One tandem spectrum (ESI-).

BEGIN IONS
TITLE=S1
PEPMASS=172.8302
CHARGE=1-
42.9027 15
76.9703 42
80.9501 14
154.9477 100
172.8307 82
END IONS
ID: Reads as inorganic or metal-containing ion. Estimated probability 0.65. The spectrum may be mixed. Elutes at 156 s. Energy setting: 77.

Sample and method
Species: Escherichia coli
MS platform: Thermo Orbitrap Exploris 240
Strain: clinical isolate
Time: 2 h
Treatment: untreated growth control
Material: bacterial cell pellet
Run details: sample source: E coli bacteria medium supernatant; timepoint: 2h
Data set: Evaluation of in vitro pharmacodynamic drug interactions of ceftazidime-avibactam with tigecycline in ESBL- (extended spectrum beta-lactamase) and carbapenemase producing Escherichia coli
